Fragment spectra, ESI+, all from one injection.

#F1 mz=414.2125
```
    190.9065 <100>
    191.9094 <44>
    192.9035 <28>
    273.1487 <27> = C17H21O3+
    301.1436 <44> = C18H21O4+
    315.1591 <27> = C19H23O4+ loss of CH9NO4
    319.1543 <39> = C18H23O5+ loss of C2H9NO3
    329.1385 <26> = C19H21O5+ loss of CH11NO3
    333.1698 <35> = C19H25O5+ loss of CH7NO3
    335.9522 <45>
    347.1491 <42> = C19H23O6+ loss of CH9NO2
    351.1431 <26>
    351.1809 <26> = C19H27O6+ loss of CH5NO2
    361.1646 <44> = C20H25O6+ loss of 2 H2O + NH3
    365.1601 <39> = C19H25O7+ loss of CH7NO
    379.1369 <26>
    379.1754 <76> = C20H27O7+ loss of H2O + NH3
    397.1861 <32> = C20H29O8+ loss of NH3
```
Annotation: Ion C20H32NO8+, likely [M+NH4]+ of C20H28O8; structure open. Estimated probability 0.98. Observed at 6.5 min.

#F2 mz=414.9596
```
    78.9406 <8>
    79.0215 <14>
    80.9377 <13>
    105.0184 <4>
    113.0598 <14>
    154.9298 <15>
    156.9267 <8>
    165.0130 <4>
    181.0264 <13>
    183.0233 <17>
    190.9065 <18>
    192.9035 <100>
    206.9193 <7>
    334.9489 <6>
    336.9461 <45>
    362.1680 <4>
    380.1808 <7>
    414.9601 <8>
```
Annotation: Likely inorganic or metal-containing ion. Estimated probability 0.80. Observed at 6.5 min.

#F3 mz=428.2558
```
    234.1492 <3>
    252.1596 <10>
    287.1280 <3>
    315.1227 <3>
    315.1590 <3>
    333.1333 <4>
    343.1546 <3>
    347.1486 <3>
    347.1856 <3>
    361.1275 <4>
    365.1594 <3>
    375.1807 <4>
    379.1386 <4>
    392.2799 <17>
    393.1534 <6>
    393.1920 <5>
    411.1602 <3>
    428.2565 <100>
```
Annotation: Precursor loses HCl to 392.2799. No formula scored well. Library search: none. Observed at 6.5 min.

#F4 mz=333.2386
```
    100.0758 <17> = C5H10NO+
    116.0707 <14> = C5H10NO2+
    128.0707 <7> = C6H10NO2+
    144.1021 <4>
    160.0970 <100> = C7H14NO3+
    200.1646 <85> = C11H22NO2+
    301.1172 <3>
    315.1598 <3>
    333.2390 <10> = C16H33N2O5+ precursor
```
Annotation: Ion formula probably C16H33N2O5+. Another ion of the same compound would help confirm this. Estimated probability 0.55. Observed at 6.5 min.

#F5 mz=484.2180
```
    95.0493 <39> = C6H7O+
    311.1276 <39>
    325.1432 <46> = C20H21O4+
    329.1384 <40>
    343.1544 <46> = C20H23O5+
    357.1330 <37> = C20H21O6+
    371.1490 <56> = C21H23O6+
    371.1870 <39>
    389.1598 <57> = C21H25O7+ loss of C2H9NO3
    399.1389 <37>
    403.1740 <71>
    417.1501 <60>
    421.1873 <40> = C22H29O8+ loss of CH5NO2
    431.1579 <44>
    431.2169 <45>
    435.1637 <69>
    449.1750 <100>
    467.1891 <38>
```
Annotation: The ion is C23H34NO10+. Estimated probability 1.00. Observed at 6.6 min.

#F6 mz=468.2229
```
    95.0492 <32> = C6H7O+
    229.1226 <29> = C15H17O2+
    295.1331 <31>
    309.1487 <32> = C20H21O3+
    313.1432 <35>
    327.1598 <37> = C20H23O4+
    341.1385 <37> = C20H21O5+
    355.1542 <54> = C21H23O5+
    369.1703 <33> = C22H25O5+ loss of CH9NO4
    373.1653 <48> = C21H25O6+ loss of C2H9NO3
    387.1807 <56> = C22H27O6+ loss of CH7NO3
    401.1608 <50> = C22H25O7+ loss of CH9NO2
    405.1954 <43>
    415.1689 <62>
    415.2152 <33>
    419.1761 <49>
    433.1842 <100>
    451.2007 <49>
```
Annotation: Ion C23H34NO9+, likely [M+NH4]+ of C23H30O9; structure open. Estimated probability 0.93. Observed at 6.7 min.

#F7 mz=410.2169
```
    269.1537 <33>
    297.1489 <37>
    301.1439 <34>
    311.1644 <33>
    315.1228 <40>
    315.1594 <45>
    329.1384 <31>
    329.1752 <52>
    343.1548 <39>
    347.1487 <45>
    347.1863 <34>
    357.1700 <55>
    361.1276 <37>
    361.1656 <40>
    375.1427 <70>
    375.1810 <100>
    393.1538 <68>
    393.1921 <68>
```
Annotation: Precursor loses H2O + NH3 to 375.1810. No formula scored well. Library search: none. Observed at 6.7 min.

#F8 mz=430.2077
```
    121.0285 <47> = C7H5O2+
    257.1174 <65>
    275.1281 <53>
    285.1122 <54> = C17H17O4+
    289.1436 <63> = C17H21O4+
    303.1229 <67> = C17H19O5+
    317.1385 <78> = C18H21O5+
    321.1333 <51> = C17H21O6+
    335.1490 <82> = C18H23O6+ loss of C2H9NO3
    345.1332 <53> = C19H21O6+ loss of CH11NO3
    349.1654 <57> = C19H25O6+ loss of CH7NO3
    353.1600 <48> = C18H25O7+ loss of C2H7NO2
    363.1437 <95> = C19H23O7+ loss of CH9NO2
    367.1765 <51> = C19H27O7+ loss of CH5NO2
    377.1590 <52> = C20H25O7+ loss of 2 H2O + NH3
    381.1550 <97> = C19H25O8+ loss of CH7NO
    395.1691 <100>
    413.1820 <46> = C20H29O9+ loss of NH3
```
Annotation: Ion C20H32NO9+, likely [M+NH4]+ of C20H28O9; structure open. Estimated probability 0.98. Observed at 6.8 min.

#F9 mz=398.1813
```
    229.1227 <38> = C15H17O2+
    257.1175 <34> = C16H17O3+
    285.1487 <50> = C18H21O3+
    303.1228 <55> = C17H19O5+ loss of C2H9NO3
    303.1592 <52> = C18H23O4+ loss of CH5NO4
    317.1385 <41> = C18H21O5+ loss of CH7NO3
    317.1750 <46>
    321.1331 <37> = C17H21O6+ loss of C2H7NO2
    331.1175 <39> = C18H19O6+ loss of CH9NO2
    331.1548 <43>
    335.1488 <45> = C18H23O6+ loss of CH5NO2
    345.1699 <69>
    349.1282 <49> = C18H21O7+ loss of CH7NO
    349.1657 <41>
    363.1432 <75> = C19H23O7+ loss of H2O + NH3
    363.1811 <100>
    381.1539 <60> = C19H25O8+ loss of NH3
    381.1919 <51>
```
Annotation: Ion C19H28NO8+, likely [M+NH4]+ of C19H24O8; structure open. Estimated probability 0.96. Observed at 6.8 min.

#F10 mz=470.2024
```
    315.1227 <39>
    329.1382 <37> = C19H21O5+
    357.1329 <52> = C20H21O6+
    357.1702 <47> = C21H25O5+
    375.1432 <54> = C20H23O7+ loss of C2H9NO3
    375.1814 <44> = C21H27O6+ loss of CH5NO4
    385.1661 <53>
    389.1570 <38>
    389.2015 <40>
    403.1379 <44>
    403.1826 <52>
    407.1656 <38>
    417.1521 <45>
    417.1964 <50>
    421.1394 <54>
    435.1534 <100>
    435.2161 <60>
    453.1655 <36>
```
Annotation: Ion C22H32NO10+, likely [M+NH4]+ of C22H28O10; structure open. Estimated probability 0.93. Observed at 6.8 min.

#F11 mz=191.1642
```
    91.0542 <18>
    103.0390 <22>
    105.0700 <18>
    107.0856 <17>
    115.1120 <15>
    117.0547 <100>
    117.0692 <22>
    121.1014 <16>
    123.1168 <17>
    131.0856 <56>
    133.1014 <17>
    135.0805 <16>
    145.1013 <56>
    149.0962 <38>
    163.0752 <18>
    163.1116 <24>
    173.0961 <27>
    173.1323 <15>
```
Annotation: Ion C10H23O3+, likely [M+H]+ of C10H22O3; structure open. Some main peaks are unassigned, so the spectrum may be mixed. Observed at 6.8 min.

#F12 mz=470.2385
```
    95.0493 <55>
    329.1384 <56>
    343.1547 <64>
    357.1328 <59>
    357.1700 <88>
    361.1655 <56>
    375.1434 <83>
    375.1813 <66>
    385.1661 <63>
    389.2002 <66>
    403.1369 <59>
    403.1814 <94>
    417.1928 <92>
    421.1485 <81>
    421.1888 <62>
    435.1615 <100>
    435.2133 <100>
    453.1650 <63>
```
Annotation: Ion C23H36NO9+, likely [M+NH4]+ of C23H32O9; structure open. Observed at 6.8 min.

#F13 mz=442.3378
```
    115.0754 <10> = C6H11O2+
    117.0911 <100> = C6H13O2+
    175.1331 <43> = C9H19O3+
    233.1750 <15> = C12H25O4+
    287.1282 <9>
    315.1232 <9>
    317.1204 <12>
    329.1389 <11>
    333.1337 <8>
    347.1497 <13>
    361.1651 <9>
    375.1441 <13>
    379.1759 <9>
    389.1590 <9>
    393.1535 <15>
    407.1702 <20>
    425.1797 <10>
    425.3103 <13> = C21H45O8+ loss of NH3
```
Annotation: [M+NH4]+ of C21H44O8; probably PPG (7), CC(O)COC(C)COC(C)COC(C)COC(C)COC(C)COC(C)CO or a near isomer. Class: Organooxygen compounds. Estimated probability 0.76. Observed at 6.9 min.
Candidates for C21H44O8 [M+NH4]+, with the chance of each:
PPG (7), CC(O)COC(C)COC(C)COC(C)COC(C)COC(C)COC(C)CO: 16%
not listed: 84%

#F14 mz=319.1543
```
    121.0650 <23> = C8H9O+
    131.0856 <23> = C10H11+
    135.0804 <21> = C9H11O+
    149.0961 <25> = C10H13O+
    177.0911 <54> = C11H13O2+
    199.1118 <33> = C14H15O+
    205.0858 <32> = C12H13O3+
    209.1171 <24> = C12H17O3+
    213.1275 <40> = C15H17O+
    237.1115 <86> = C13H17O4+ loss of C5H6O
    241.1224 <65> = C16H17O2+ loss of C2H6O3
    255.1386 <56> = C17H19O2+ loss of CH2O2 + H2O
    259.0967 <22> = C15H15O4+ loss of C3H8O
    259.1333 <48> = C16H19O3+ loss of C2H4O2
    273.1487 <25> = C17H21O3+ loss of CH2O2
    283.1331 <28> = C18H19O3+ loss of 2 H2O
    301.1438 <100> = C18H21O4+ loss of H2O
    319.1544 <72> = C18H23O5+ precursor
```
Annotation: Ion C18H23O5+, likely [M+H]+ of C18H22O5; structure open. Estimated probability 0.86. Observed at 6.9 min.

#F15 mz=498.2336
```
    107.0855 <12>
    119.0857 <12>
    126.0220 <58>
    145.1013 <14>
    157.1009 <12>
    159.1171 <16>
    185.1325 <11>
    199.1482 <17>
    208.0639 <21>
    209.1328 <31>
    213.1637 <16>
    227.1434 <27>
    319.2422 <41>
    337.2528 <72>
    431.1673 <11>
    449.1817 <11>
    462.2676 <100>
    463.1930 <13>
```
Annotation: The ion is C24H36NO10+. A better scan would help confirm this. Some main peaks are unassigned, so the spectrum may be mixed. Observed at 7.0 min.

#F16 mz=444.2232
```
    215.1076 <46> = C14H15O2+
    229.1225 <46> = C15H17O2+
    233.1173 <48> = C14H17O3+
    271.1340 <55>
    289.1082 <47>
    299.1287 <52> = C18H19O4+
    317.1392 <58> = C18H21O5+
    331.1549 <76> = C19H23O5+
    335.1500 <60> = C18H23O6+
    345.1340 <47> = C19H21O6+ loss of C2H13NO3
    349.1659 <88> = C19H25O6+ loss of C2H9NO3
    359.1496 <63> = C20H23O6+ loss of CH11NO3
    363.1446 <50> = C19H23O7+ loss of C2H11NO2
    367.1780 <46>
    377.1608 <100> = C20H25O7+ loss of CH9NO2
    391.1740 <49>
    395.1717 <83>
    409.1889 <100>
```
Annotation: Ion C21H34NO9+, likely [M+NH4]+ of C21H30O9; structure open. Estimated probability 0.93. Observed at 7.1 min.

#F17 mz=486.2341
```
    93.0701 <48> = C7H9+
    109.0650 <59> = C7H9O+
    119.0857 <48> = C9H11+
    133.1013 <51>
    149.0963 <49> = C10H13O+
    165.0914 <48> = C10H13O2+
    177.0915 <50> = C11H13O2+
    299.1283 <48>
    331.1542 <52>
    341.1382 <47> = C20H21O5+
    359.1492 <62> = C20H23O6+
    373.1653 <75> = C21H25O6+
    391.1790 <76>
    401.1551 <47>
    419.1703 <86> = C22H27O8+ loss of CH9NO2
    433.1820 <68>
    437.1853 <75>
    451.1999 <100>
```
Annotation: Ion C23H36NO10+, likely [M+NH4]+ of C23H32O10; structure open. Estimated probability 0.96. Observed at 7.1 min.

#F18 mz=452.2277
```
    93.0699 <24> = C7H9+
    101.0598 <42> = C5H9O2+
    107.0856 <25> = C8H11+
    109.0649 <26> = C7H9O+
    123.0806 <28> = C8H11O+
    311.1642 <30> = C20H23O3+
    329.1755 <24> = C20H25O4+
    339.1590 <37> = C21H23O4+
    343.1537 <23> = C20H23O5+
    353.1744 <26> = C22H25O4+ loss of CH9NO4
    357.1697 <44> = C21H25O5+ loss of C2H9NO3
    371.1857 <45> = C22H27O5+ loss of CH7NO3
    385.1648 <34> = C22H25O6+ loss of CH9NO2
    389.2009 <37>
    399.1765 <42>
    403.1781 <39>
    417.1934 <100>
    435.2084 <61>
```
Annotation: Ion C23H34NO8+, likely [M+NH4]+ of C23H30O8; structure open. Estimated probability 0.94. Observed at 7.1 min.

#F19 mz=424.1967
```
    199.1118 <38> = C14H15O+
    269.1175 <36>
    301.1436 <36> = C18H21O4+
    311.1278 <36> = C19H19O4+
    329.1385 <58> = C19H21O5+ loss of C2H9NO3
    329.1752 <36> = C20H25O4+ loss of CH5NO4
    343.1538 <42> = C20H23O5+ loss of CH7NO3
    343.1911 <50>
    357.1331 <41> = C20H21O6+ loss of CH9NO2
    357.1702 <38>
    361.1644 <59> = C20H25O6+ loss of CH5NO2
    371.1859 <55>
    375.1440 <61> = C20H23O7+ loss of CH7NO
    389.1583 <94>
    389.1975 <81>
    392.2171 <100>
    407.1696 <90> = C21H27O8+ loss of NH3
    407.2097 <39>
```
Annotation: Ion C21H30NO8+, likely [M+NH4]+ of C21H26O8; structure open. Estimated probability 0.95. Observed at 7.1 min.

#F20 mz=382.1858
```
    133.1012 <27>
    259.1331 <26> = C16H19O3+
    269.1534 <26> = C18H21O2+
    273.1486 <27> = C17H21O3+
    287.1278 <40> = C17H19O4+ loss of C2H9NO3
    287.1642 <36> = C18H23O3+ loss of CH5NO4
    301.1434 <32> = C18H21O4+ loss of CH7NO3
    301.1798 <47>
    305.1383 <31> = C17H21O5+ loss of C2H7NO2
    315.1228 <32> = C18H19O5+ loss of CH9NO2
    319.1538 <49> = C18H23O5+ loss of CH5NO2
    319.1906 <32>
    329.1748 <69>
    333.1331 <43> = C18H21O6+ loss of CH7NO
    347.1483 <76> = C19H23O6+ loss of H2O + NH3
    347.1855 <100>
    365.1591 <76> = C19H25O7+ loss of NH3
    365.1967 <56>
```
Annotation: Ion C19H28NO7+, likely [M+NH4]+ of C19H24O7; structure open. Estimated probability 0.93. Observed at 7.1 min.

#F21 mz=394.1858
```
    81.0702 <14> = C6H9+
    83.0493 <12> = C5H7O+
    107.0493 <11> = C7H7O+
    111.0442 <56> = C6H7O2+
    115.0756 <14> = C6H11O2+
    129.0547 <18> = C6H9O3+
    137.0598 <27> = C8H9O2+
    143.0704 <21> = C7H11O3+
    155.0705 <11> = C8H11O3+
    185.0803 <11> = C9H13O4+
    203.0705 <10> = C12H11O3+
    205.0861 <12> = C12H13O3+
    217.1072 <100> = C10H17O5+
    331.1507 <18>
    333.1338 <13> = C18H21O6+ loss of C2H7NO
    347.1493 <14> = C19H23O6+ loss of CH5NO
    359.1443 <53>
    377.1551 <34>
```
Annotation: [M+NH4]+ of C20H24O7; a weak lead is Ailanthone, C=C1C(O)C2(O)OCC34C(CC5C(C)=CC(=O)C(O)C5(C)C23)OC(=O)CC14 or something close to it. Estimated probability 0.56. Observed at 7.2 min.
Candidates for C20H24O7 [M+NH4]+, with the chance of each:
Ailanthone, C=C1C(O)C2(O)OCC34C(CC5C(C)=CC(=O)C(O)C5(C)C23)OC(=O)CC14: 13%
not listed: 87%

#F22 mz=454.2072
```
    95.0493 <44> = C6H7O+
    107.0855 <45> = C8H11+
    313.1430 <52> = C19H21O4+
    341.1751 <67> = C21H25O4+
    359.1489 <79> = C20H23O6+ loss of C2H9NO3
    359.1862 <49> = C21H27O5+ loss of CH5NO4
    373.1642 <45> = C21H25O6+ loss of CH7NO3
    373.2015 <53>
    377.1593 <56> = C20H25O7+ loss of C2H7NO2
    387.1425 <66>
    387.1814 <61>
    391.1729 <64>
    401.1992 <88>
    405.1488 <77>
    405.1932 <47>
    419.1677 <80>
    419.2077 <100>
    437.1698 <55>
```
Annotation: Ion C22H32NO9+, likely [M+NH4]+ of C22H28O9; structure open. Estimated probability 0.87. Observed at 7.2 min.

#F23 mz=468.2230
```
    105.0700 <34> = C8H9+
    107.0857 <37> = C8H11+
    109.0649 <39> = C7H9O+
    119.0859 <37> = C9H11+
    313.1438 <43>
    327.1594 <38> = C20H23O4+
    341.1387 <35> = C20H21O5+
    355.1541 <57> = C21H23O5+
    355.1912 <33> = C22H27O4+
    373.1646 <63> = C21H25O6+ loss of C2H9NO3
    387.1776 <37>
    391.1780 <39>
    401.1561 <60>
    405.1921 <50> = C22H29O7+ loss of CH5NO2
    415.1654 <34>
    419.1695 <62> = C22H27O8+ loss of CH7NO
    433.1802 <100>
    451.1940 <64>
```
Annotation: Ion C23H34NO9+, likely [M+NH4]+ of C23H30O9; structure open. Estimated probability 0.96. Observed at 7.3 min.

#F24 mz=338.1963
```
    107.0856 <83> = C8H11+
    135.0805 <73> = C9H11O+
    145.1013 <25>
    159.1170 <29> = C12H15+
    173.0962 <38> = C12H13O+
    177.0911 <28> = C11H13O2+
    187.1119 <100> = C13H15O+
    205.1225 <72> = C13H17O2+
    215.1071 <100>
    233.1176 <44> = C14H17O3+
    257.1540 <26> = C17H21O2+ loss of CH7NO3
    275.1642 <31> = C17H23O3+ loss of CH5NO2
    285.1486 <26> = C18H21O3+ loss of 2 H2O + NH3
    303.1591 <74> = C18H23O4+ loss of H2O + NH3
    320.1866 <35> = C18H26NO4+ loss of H2O
    321.1331 <25>
    321.1697 <75> = C18H25O5+ loss of NH3
    338.1998 <36> = C18H28NO5+ precursor
```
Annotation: The ion is C18H28NO5+. Estimated probability 0.99. Observed at 7.3 min.

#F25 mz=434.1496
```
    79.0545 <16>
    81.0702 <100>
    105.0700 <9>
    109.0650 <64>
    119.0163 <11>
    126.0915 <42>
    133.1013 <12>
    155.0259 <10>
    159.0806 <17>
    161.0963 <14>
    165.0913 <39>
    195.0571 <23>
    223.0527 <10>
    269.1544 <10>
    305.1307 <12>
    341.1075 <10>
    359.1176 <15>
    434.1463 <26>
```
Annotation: Precursor loses C2H5NO2 to 359.1176. Small ions: 165.0913 C10H13O2+, 126.0915 C7H12NO+, 109.0650 C7H9O+, 105.0700 C8H9+, 81.0702 C6H9+, 79.0545 C6H7+. No formula scored well. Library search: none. Observed at 7.3 min.

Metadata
Source given for the study: Ocean Environmental Samples
Mass spectrometer: Q Exactive
Study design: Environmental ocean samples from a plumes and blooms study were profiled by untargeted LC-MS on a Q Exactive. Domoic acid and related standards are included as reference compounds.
This injection: method: Q Exactive LC-MS
Title: 220420 PlumesBlooms EnvMetabOrbi
Repository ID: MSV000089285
